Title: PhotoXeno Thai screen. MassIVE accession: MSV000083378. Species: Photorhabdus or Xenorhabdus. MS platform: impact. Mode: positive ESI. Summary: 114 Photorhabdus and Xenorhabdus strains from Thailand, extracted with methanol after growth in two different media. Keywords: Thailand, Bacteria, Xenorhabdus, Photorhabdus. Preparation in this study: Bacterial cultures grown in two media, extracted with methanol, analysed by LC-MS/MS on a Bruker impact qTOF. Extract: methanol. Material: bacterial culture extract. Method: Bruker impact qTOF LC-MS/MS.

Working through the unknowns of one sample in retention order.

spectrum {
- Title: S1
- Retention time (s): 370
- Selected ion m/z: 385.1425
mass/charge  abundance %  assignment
127.036  2  C4H8NaO3+
136.974  1
195.063  27
196.066  2
213.074  38
214.077  3
281.100  34
282.104  5
292.100  1
299.110  36
300.114  5
321.102  2
349.097  2
385.147  100  precursor
}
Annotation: Likely CC(O)CC(=O)OC(C)CC(=O)OC(C)CC(=O)OC(C)CC(=O)O (C16H26O9, [M+Na]+).
Possible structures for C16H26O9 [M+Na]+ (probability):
  CC(O)CC(=O)OC(C)CC(=O)OC(C)CC(=O)OC(C)CC(=O)O, p=0.78
  not listed, p=0.22

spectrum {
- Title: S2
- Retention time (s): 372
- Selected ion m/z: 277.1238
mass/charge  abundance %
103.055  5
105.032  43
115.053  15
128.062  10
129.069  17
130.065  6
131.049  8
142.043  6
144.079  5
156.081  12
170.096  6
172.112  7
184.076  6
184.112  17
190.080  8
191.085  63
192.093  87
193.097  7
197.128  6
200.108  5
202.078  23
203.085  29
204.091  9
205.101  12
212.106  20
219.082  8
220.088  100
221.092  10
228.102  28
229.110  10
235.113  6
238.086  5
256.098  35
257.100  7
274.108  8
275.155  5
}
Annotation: Probably not a sample metabolite as such: calcium adduct ion, CaC12H26O2Cl+.

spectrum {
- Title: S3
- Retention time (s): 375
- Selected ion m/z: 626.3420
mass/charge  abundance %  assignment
102.066  23
124.080  16
131.069  4  C6H11O3+
133.085  100  C6H13O3+
134.089  5
146.093  11  C8H13NNa+
155.099  33
168.108  8
175.097  5  C8H15O4+
177.112  55  C8H17O4+
199.125  19
221.139  23  C10H21O5+
243.152  15
265.164  11  C12H25O6+
576.982  3
626.348  23  precursor
}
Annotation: Best ion formula, uncertain: C30H53NNaO11+. Another ion of the same compound would help confirm this.

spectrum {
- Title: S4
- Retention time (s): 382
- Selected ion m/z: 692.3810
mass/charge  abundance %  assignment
102.066  16
113.058  3
117.090  6  C6H13O2+
124.081  21
131.069  7  C6H11O3+
133.085  100  C6H13O3+
134.089  7
144.076  9
146.093  12
155.098  29
166.090  6
168.107  7
175.096  5  C8H15O4+
177.112  53  C8H17O4+
178.117  6
188.104  6
199.126  16
210.118  4
219.123  3
221.138  27  C10H21O5+
243.152  9
265.166  7
287.178  5  C22H23+
309.192  3
419.157  5  C18H27O11+
689.905  6
690.409  5
692.387  94  precursor
}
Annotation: Best ion formula, uncertain: C33H58NO14+. This scan alone may not settle the call.

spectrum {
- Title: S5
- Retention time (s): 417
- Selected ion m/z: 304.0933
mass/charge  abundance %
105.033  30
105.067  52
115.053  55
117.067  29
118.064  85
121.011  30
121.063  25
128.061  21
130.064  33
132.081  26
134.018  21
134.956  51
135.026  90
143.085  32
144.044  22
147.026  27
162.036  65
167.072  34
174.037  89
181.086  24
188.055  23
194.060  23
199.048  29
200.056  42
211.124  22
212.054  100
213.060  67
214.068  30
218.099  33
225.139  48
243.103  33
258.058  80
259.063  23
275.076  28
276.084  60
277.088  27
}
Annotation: Neutral losses: C6H8O6 to 128.061.

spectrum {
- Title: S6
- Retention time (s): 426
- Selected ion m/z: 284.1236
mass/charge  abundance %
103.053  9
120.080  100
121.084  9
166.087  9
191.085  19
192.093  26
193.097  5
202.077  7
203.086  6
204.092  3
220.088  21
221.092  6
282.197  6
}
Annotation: Probably not a sample metabolite as such: calcium adduct ion, CaC12H24N2OS+.

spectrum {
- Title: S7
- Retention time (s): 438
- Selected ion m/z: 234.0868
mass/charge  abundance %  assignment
95.048  3
103.053  8
104.048  100
105.032  84
106.036  5
121.074  3
128.049  10  C9H6N+
146.116  5
178.077  3
179.085  3
181.096  3
189.068  4
206.097  11
}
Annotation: Best ion formula, uncertain: C14H13NNaO+. Another ion of the same compound would help confirm this.

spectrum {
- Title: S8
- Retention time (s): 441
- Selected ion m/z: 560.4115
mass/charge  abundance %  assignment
102.066  4  C3H8N3O+
133.085  6
136.075  3
142.085  4
185.165  15  C10H21N2O+
196.133  9  C11H18NO2+
213.160  24  C11H21N2O2+
326.243  100
327.247  19
439.328  23
440.331  4
}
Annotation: Tentatively CNC(C(=O)NC(C(=O)N(C)C(C(=O)N(C)C(C(=O)NCCc1ccccc1)C(C)C)C(C)C)C(C)C)C(C)C or a related isomer (C31H53N5O4, [M+H]+).
Possible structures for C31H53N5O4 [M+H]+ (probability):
  CNC(C(=O)NC(C(=O)N(C)C(C(=O)N(C)C(C(=O)NCCc1ccccc1)C(C)C)C(C)C)C(C)C)C(C)C, p=0.55
  CC(C)C(N)C(=O)N(C)C(C(=O)N(C)C(C(=O)N(C)C(C(=O)NCCc1ccccc1)C(C)C)C(C)C)C(C)C (in silico), p=0.04
  not listed, p=0.41

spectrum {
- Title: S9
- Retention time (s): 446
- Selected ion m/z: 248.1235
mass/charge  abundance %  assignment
103.053  7  C8H7+
104.049  27  C7H6N+
105.032  5  C7H5O+
107.048  5  C7H7O+
118.063  12  C8H8N+
119.048  100  C8H7O+
119.072  15
120.051  9
120.079  6  C8H10N+
135.043  3
136.075  5  C8H10NO+
137.059  6  C8H9O2+
146.061  3
174.127  6  C12H16N+
182.061  4  C12H8NO+
202.123  15  C13H16NO+
}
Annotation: Best ion formula, uncertain: C14H18NO3+. Another ion of the same compound would help confirm this.

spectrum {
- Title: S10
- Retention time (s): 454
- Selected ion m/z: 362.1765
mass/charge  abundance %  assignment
124.990  16
143.001  5
155.070  21  C8H11O3+
195.062  70  C10H11O4+
211.028  3
281.099  100  C14H17O6+
297.064  4
}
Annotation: [M+NH4]+ of C16H24O8; best candidate, uncertain: CC1CC(=O)OC(C)CC(=O)OC(C)CC(=O)OC(C)CC(=O)O1. Another ion of the same compound would help confirm this.

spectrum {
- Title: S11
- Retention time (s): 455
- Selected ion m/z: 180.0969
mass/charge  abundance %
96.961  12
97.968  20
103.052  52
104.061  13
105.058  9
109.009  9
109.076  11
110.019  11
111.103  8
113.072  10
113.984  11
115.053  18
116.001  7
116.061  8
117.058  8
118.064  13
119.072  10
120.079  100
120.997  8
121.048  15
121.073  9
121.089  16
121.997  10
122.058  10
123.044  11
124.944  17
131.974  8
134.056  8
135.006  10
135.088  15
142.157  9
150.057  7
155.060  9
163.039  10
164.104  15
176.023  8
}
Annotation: Small ions: 113.072 C5H9N2O+.

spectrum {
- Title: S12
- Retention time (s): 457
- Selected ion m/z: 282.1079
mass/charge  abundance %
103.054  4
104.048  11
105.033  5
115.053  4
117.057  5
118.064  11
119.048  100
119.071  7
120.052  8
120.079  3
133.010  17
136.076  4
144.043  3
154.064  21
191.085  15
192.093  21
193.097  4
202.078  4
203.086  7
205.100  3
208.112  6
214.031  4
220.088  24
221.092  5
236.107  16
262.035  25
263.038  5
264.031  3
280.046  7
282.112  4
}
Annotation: Ranked ion formulas (unconfirmed): C17H16NO3+, score 0.11.

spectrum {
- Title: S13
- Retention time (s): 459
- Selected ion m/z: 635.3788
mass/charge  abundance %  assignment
102.066  51
113.059  4
115.074  3
117.090  8  C6H13O2+
124.080  63
131.070  8  C6H11O3+
133.085  100  C6H13O3+
134.089  6
144.076  16
146.093  41
155.098  30
166.090  15
168.107  17
175.096  7  C8H15O4+
177.112  58  C8H17O4+
178.116  6
188.103  12
190.120  10
199.125  20
210.116  10
212.133  6
221.139  34  C10H21O5+
232.128  7
234.146  4
235.792  3
243.152  16
254.141  6
265.164  15  C12H25O6+
276.153  4
279.838  4
309.190  6  C14H29O7+
353.216  4
367.137  5
}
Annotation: [M+H]+ of C28H58O15; probably HO-PEG14-OH, OCCOCCOCCOCCOCCOCCOCCOCCOCCOCCOCCOCCOCCOCCO or a near isomer. Likely class: Organooxygen compounds.
Possible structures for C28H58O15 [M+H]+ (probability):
  HO-PEG14-OH, OCCOCCOCCOCCOCCOCCOCCOCCOCCOCCOCCOCCOCCOCCO, p=0.43
  not listed, p=0.57

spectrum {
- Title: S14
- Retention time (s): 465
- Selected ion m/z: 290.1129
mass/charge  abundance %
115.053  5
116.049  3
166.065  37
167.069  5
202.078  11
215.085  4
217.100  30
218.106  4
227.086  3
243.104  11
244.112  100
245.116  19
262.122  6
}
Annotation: Probably not a sample metabolite as such: calcium adduct ion, CaC15H22O3+.

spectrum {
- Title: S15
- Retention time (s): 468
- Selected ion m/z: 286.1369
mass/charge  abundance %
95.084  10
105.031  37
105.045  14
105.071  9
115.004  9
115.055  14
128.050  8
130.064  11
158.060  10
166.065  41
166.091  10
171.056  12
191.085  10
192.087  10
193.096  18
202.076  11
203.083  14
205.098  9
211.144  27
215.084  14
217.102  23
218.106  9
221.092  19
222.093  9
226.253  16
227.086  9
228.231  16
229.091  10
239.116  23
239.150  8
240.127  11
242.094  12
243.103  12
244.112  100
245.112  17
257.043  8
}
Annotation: Best ion formula, uncertain: C15H21NNaO3+. Another ion of the same compound would help confirm this. Much of the strong signal is not assigned to this ion.

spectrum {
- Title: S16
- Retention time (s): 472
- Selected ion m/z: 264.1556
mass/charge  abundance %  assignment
97.968  4
98.059  6  C5H8NO+
104.048  5  C7H6N+
105.031  5  C7H5O+
106.017  5
108.080  5  C7H10N+
115.053  9  C9H7+
120.080  30  C8H10N+
131.073  5
132.003  4
136.075  12  C8H10NO+
141.989  4
143.066  6
146.066  4
146.117  100  C7H16NO2+
147.028  5
147.122  8
156.048  4
168.089  4
170.062  5
171.066  7
174.052  5
180.104  4
187.078  4
191.085  29
192.094  11
196.080  4
202.076  5
203.080  8
204.138  43  C13H18NO+
205.145  5
215.078  4
220.087  4
221.094  7
225.138  5
245.121  4
}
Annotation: Likely formula C15H21NO3 ([M+H]+, ion C15H22NO3+). This scan alone may not settle the call.
